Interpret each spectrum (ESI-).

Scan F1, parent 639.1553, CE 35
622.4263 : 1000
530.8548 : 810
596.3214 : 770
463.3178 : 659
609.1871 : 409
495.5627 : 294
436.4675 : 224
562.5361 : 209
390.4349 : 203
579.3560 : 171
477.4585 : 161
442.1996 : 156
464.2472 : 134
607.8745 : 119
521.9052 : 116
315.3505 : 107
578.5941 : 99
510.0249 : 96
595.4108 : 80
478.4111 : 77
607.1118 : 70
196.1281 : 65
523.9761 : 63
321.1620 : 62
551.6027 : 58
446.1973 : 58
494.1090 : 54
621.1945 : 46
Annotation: Tentative composition C28H31O17-. Some main peaks are unassigned, so the spectrum may be mixed. Retention 2800 s.

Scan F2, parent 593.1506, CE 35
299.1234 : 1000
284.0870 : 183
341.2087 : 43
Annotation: The ion is C27H29O15-. This scan alone may not settle the call. Some main peaks are unassigned, so the spectrum may be mixed. Retention 2800 s.

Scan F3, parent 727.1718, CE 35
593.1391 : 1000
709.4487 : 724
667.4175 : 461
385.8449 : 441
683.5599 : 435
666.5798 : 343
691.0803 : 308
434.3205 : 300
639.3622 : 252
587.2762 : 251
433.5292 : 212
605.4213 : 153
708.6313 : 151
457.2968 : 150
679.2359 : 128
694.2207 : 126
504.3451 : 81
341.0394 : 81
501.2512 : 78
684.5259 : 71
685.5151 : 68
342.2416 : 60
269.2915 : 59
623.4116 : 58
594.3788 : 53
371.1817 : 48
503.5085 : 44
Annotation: Tentative composition C31H35O20-. Some main peaks are unassigned, so the spectrum may be mixed. Retention 2793 s.

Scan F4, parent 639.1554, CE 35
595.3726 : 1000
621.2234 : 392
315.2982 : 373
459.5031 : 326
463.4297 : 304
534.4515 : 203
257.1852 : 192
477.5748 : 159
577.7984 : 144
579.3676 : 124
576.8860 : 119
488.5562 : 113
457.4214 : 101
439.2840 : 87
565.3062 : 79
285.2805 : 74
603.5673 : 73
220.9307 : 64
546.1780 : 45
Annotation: Tentative composition C28H31O17-. Another ion of the same compound would help confirm this. Some main peaks are unassigned, so the spectrum may be mixed. Retention 2795 s.

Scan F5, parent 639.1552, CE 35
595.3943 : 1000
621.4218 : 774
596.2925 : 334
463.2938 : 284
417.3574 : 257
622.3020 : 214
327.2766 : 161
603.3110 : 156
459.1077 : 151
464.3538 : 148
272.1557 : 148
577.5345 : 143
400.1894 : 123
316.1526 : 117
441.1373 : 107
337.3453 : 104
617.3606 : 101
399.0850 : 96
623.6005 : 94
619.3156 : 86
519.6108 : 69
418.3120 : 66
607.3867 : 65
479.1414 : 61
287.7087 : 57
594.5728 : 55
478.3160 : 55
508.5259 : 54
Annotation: Tentative composition C28H31O17-. Some main peaks are unassigned, so the spectrum may be mixed. Retention 2798 s.

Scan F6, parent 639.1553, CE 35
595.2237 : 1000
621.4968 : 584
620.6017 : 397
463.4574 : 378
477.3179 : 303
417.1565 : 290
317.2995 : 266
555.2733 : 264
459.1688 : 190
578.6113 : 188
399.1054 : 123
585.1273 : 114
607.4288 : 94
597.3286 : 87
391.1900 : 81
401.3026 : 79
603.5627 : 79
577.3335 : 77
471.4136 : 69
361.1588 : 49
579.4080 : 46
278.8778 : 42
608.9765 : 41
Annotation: Tentative composition C28H31O17-. Some main peaks are unassigned, so the spectrum may be mixed. Retention 2799 s.

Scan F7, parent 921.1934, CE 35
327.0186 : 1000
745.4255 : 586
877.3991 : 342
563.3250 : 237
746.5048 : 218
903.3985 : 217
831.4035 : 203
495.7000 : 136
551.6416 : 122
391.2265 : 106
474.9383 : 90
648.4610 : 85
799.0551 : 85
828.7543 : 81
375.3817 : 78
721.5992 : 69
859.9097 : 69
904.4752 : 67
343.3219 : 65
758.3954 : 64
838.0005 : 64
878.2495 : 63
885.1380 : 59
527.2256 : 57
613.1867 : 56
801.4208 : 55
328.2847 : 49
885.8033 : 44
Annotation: Tentative composition C40H41O25-. Some main peaks are unassigned, so the spectrum may be mixed. Retention 2792 s.

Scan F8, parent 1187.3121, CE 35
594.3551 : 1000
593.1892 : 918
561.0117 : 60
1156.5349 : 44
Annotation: Tentative composition C54H59O30-. Another ion of the same compound would help confirm this. Some main peaks are unassigned, so the spectrum may be mixed. Retention 2790 s.

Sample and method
Listed for the study as a whole: Petroselinum crispum, blank sample
Mass spectrometer: LTQ-FT (Thermo Fisher Scientific)
Sample: treatment: cultivation shelf grown, 34S labeled; organism: Petroselinum crispum; tissue: shoot; cultivar: Paramount
Dataset: LC-MS analysis of parsley
